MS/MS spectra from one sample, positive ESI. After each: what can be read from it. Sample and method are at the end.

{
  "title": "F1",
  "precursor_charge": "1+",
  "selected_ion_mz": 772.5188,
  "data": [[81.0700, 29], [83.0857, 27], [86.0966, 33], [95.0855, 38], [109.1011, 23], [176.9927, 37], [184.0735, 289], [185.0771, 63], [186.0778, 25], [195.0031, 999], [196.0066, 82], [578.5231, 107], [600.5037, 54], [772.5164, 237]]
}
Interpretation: Tentative composition C40H77NaO10P+. It comes off at 295 s. CE 30.

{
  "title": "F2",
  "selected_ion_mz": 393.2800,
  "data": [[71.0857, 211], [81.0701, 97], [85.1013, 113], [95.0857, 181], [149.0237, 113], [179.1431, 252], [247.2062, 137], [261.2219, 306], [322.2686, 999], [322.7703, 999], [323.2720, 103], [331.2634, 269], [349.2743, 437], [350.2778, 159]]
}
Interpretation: Small ions: 95.0857 C7H11+, 85.1013 C6H13+, 81.0701 C6H9+, 71.0857 C5H11+. No formula scored well. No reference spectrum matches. It comes off at 288 s. CE 30.

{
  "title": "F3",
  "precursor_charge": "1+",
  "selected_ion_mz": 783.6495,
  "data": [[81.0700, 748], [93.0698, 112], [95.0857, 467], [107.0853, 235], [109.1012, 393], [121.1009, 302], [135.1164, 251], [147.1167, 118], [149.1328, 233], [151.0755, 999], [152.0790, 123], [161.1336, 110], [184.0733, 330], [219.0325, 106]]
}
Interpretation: Small ions: 151.0755 C9H11O2+, 149.1328 C11H17+, 147.1167 C11H15+, 121.1009 C9H13+, 109.1012 C8H13+, 107.0853 C8H11+, 95.0857 C7H11+, 93.0698 C7H9+, 81.0700 C6H9+. No formula scored well. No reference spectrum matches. It comes off at 437 s. CE 30.

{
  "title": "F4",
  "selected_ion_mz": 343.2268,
  "data": [[100.1121, 458], [101.1156, 250], [107.0854, 193, "C8H11+"], [145.1014, 443, "C11H13+"], [151.0756, 580, "C9H11O2+"], [163.1118, 353, "C11H15O+"], [198.1855, 303], [199.1888, 504], [200.1920, 500], [216.1963, 384], [217.1994, 867], [218.2023, 999, "C16H26+•"], [325.2765, 314], [343.2287, 667, "C22H31O3+ precursor"]]
}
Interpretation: Tentative composition C22H31O3+. It comes off at 44 s. CE 30.

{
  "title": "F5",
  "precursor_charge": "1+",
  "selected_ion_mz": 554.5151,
  "data": [[71.0857, 71, "C5H11+"], [81.0700, 126, "C6H9+"], [83.0856, 85, "C6H11+"], [85.1013, 61, "C6H13+"], [95.0857, 145, "C7H11+"], [109.1013, 83, "C8H13+"], [256.2637, 200, "C16H34NO+"], [262.2534, 427, "C18H32N+"], [280.2639, 459, "C18H34NO+"], [298.2745, 379, "C18H36NO2+"], [316.2850, 146, "C18H38NO3+"], [518.4932, 167, "C34H64NO2+ (2 H2O lost)"], [536.5044, 999, "C34H66NO3+ (H2O lost)"], [554.5151, 275, "C34H68NO4+ precursor"]]
}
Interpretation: Tentatively the lipid Cer 34:1;O3 (C34H67NO4, [M+H]+). It comes off at 294 s. CE 30.

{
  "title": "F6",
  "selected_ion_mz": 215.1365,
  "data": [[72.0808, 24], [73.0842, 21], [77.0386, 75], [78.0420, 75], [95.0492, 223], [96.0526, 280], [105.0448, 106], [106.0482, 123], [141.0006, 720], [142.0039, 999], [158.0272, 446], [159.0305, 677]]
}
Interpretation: No formula scored well. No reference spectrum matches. The spectrum may be mixed. It comes off at 436 s. CE 30.

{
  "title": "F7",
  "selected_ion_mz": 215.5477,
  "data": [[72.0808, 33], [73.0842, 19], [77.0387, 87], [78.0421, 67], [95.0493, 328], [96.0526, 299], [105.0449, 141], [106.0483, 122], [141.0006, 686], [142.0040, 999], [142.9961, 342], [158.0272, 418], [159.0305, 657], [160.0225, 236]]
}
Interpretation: No formula scored well. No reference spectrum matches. The spectrum may be mixed. It comes off at 277 s. CE 30.

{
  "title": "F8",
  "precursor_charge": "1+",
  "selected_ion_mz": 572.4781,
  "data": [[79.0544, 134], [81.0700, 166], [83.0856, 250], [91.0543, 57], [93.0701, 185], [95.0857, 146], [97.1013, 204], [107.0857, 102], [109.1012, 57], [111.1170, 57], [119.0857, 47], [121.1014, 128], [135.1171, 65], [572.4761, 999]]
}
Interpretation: Tentative composition C37H63O4+. It comes off at 240 s. CE 30.

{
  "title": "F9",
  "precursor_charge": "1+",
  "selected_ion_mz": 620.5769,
  "data": [[81.0700, 999, "C6H9+"], [93.0701, 281, "C7H9+"], [95.0856, 738, "C7H11+"], [107.0857, 410, "C8H11+"], [109.1014, 519, "C8H13+"], [119.0855, 162, "C9H11+"], [121.1013, 481, "C9H13+"], [123.1171, 342, "C9H15+"], [135.1171, 295, "C10H15+"], [137.1326, 219, "C10H17+"], [147.1168, 187, "C11H15+"], [149.1327, 413, "C11H17+"], [161.1324, 217, "C12H17+"], [163.1481, 298, "C12H19+"]]
}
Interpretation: Tentative composition C43H74NO+. Likely class: Prenol lipids. It comes off at 452 s. CE 30.

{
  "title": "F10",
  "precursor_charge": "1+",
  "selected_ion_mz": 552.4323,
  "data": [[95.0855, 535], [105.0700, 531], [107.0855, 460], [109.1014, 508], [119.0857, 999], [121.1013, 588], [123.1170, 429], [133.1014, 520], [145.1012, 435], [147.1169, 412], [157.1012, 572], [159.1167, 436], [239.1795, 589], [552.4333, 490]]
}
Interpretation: Small ions: 159.1167 C12H15+, 157.1012 C12H13+, 147.1169 C11H15+, 145.1012 C11H13+, 133.1014 C10H13+, 123.1170 C9H15+, 121.1013 C9H13+, 119.0857 C9H11+, 109.1014 C8H13+, 107.0855 C8H11+, 105.0700 C8H9+, 95.0855 C7H11+. Tentative formulas, best first: C38H54N3+ (93% of fragment height). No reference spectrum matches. It comes off at 374 s. CE 30.

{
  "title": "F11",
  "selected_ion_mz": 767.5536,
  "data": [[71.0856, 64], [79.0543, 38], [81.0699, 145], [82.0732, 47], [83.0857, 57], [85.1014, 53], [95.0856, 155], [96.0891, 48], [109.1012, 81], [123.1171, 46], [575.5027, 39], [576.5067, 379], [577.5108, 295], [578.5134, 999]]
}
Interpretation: Small ions: 109.1012 C8H13+, 95.0856 C7H11+, 85.1014 C6H13+, 83.0857 C6H11+, 81.0699 C6H9+, 71.0856 C5H11+. No formula scored well. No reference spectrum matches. It comes off at 270 s. CE 30.

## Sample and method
Organism or sample type: Arabidopsis thaliana
Instrument: Thermo Q Exactive HF hybrid Orbitrap
Method: lipidomics, CSH C18, positive mode
Material: plant tissue
Data set: Arabidopsis Nit1 knockout metabolomics
